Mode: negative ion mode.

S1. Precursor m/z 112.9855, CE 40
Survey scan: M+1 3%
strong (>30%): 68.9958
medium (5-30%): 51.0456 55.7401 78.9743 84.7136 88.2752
[M-H]- of C2HF3O2, probably Trifluoroacetic acid, O=C(O)C(F)(F)F. Elutes at 886 s.
Peak formulas, by exact mass: 68.9958 CF3- (loss of CO2)
Candidates for C2HF3O2 [M-H]-, with the chance of each: Trifluoroacetic acid, O=C(O)C(F)(F)F: 0.76; something else: 0.24

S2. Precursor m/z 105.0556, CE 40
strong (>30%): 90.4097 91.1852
Best ion formula, uncertain: C4H9O3-. Another ion of the same compound would help confirm this. Much of the strong signal is not assigned to this ion. Elutes at 886 s.

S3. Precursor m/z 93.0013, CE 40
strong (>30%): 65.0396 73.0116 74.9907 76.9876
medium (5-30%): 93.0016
Best ion formula, uncertain: C2H5O2S-. Another ion of the same compound would help confirm this. The spectrum may be mixed. Elutes at 887 s.

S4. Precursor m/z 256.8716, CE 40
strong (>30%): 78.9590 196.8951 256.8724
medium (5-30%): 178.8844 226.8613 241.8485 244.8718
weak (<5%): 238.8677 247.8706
Reads as inorganic or metal-containing ion. Elutes at 888 s.

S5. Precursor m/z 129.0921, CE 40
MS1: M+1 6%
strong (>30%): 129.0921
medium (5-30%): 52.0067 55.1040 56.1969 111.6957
Best ion formula, uncertain: C7H13O2-. A better scan would help confirm this. Elutes at 889 s.

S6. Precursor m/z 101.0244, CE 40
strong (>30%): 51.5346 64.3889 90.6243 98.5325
Best ion formula, uncertain: C4H5O3-. Another ion of the same compound would help confirm this. The spectrum may be mixed. Elutes at 889 s.

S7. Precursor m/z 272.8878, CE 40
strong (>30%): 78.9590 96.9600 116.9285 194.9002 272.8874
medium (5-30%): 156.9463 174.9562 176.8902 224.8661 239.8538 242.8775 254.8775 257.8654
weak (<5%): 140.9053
Reads as inorganic or metal-containing ion. Elutes at 889 s.

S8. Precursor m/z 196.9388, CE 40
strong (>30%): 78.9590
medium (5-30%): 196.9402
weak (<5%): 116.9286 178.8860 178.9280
Reads as inorganic or metal-containing ion. Elutes at 890 s.

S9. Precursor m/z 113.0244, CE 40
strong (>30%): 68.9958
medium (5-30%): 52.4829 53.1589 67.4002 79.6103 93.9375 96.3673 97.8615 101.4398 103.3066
Likely formula C5H6O3 ([M-H]-, ion C5H5O3-). Much of the strong signal is not assigned to this ion. The spectrum may be mixed. Elutes at 890 s.

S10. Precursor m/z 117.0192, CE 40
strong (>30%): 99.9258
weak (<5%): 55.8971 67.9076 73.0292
Best ion formula, uncertain: C4H5O4-. The spectrum may be mixed. Elutes at 890 s.

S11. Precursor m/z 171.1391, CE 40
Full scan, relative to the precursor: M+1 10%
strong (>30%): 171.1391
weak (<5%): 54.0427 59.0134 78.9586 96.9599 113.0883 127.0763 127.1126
Likely formula C10H20O2 ([M-H]-, ion C10H19O2-). Elutes at 892 s.

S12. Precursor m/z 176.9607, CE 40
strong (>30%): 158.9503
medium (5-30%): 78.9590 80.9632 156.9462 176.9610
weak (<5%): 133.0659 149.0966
Reads as inorganic or metal-containing ion. Elutes at 893 s.

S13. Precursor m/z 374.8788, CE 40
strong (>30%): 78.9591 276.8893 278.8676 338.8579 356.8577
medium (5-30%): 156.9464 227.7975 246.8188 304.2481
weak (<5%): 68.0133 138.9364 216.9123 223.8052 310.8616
Reads as inorganic or metal-containing ion. The spectrum may be mixed. Elutes at 893 s.

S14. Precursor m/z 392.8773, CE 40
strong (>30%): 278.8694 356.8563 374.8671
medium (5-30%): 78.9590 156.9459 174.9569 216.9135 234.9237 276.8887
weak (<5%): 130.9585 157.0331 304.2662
Reads as inorganic or metal-containing ion. Elutes at 894 s.

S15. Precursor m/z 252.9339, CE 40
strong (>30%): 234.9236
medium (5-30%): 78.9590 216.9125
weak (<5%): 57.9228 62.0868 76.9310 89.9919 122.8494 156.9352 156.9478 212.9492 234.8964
Reads as inorganic or metal-containing ion. Elutes at 894 s.

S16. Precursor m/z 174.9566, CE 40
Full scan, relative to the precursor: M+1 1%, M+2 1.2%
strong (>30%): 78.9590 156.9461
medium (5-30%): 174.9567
[M-H]- of CH6O6P2, probably Medronic acid, O=P(O)(O)CP(=O)(O)O. Elutes at 895 s.
Peak formulas, by exact mass: 174.9567 CH5O6P2- precursor; 156.9461 CH3O5P2- (loss of H2O); 78.9590 O3P- metaphosphate
Candidates for CH6O6P2 [M-H]-, with the chance of each: Medronic acid, O=P(O)(O)CP(=O)(O)O: 0.81; something else: 0.19

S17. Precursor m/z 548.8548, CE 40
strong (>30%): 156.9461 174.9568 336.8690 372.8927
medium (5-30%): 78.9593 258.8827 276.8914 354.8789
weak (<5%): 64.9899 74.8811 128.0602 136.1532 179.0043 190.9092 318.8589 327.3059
Reads as inorganic or metal-containing ion. The spectrum may be mixed. Elutes at 895 s.

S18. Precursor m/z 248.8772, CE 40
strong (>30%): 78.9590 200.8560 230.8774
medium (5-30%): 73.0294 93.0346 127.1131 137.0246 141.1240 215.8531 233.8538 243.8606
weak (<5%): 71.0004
Reads as inorganic or metal-containing ion. The spectrum may be mixed. Elutes at 895 s.

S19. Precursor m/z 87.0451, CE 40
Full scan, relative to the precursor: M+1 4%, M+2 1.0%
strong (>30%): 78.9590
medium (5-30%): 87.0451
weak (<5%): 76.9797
Best ion formula, uncertain: C4H7O2-. Much of the strong signal is not assigned to this ion. Elutes at 896 s.

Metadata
Mass spectrometer: Thermo Q Exactive HF-X Orbitrap
Run type: pooled QC
Method: negative ion data-dependent MS/MS
Sample: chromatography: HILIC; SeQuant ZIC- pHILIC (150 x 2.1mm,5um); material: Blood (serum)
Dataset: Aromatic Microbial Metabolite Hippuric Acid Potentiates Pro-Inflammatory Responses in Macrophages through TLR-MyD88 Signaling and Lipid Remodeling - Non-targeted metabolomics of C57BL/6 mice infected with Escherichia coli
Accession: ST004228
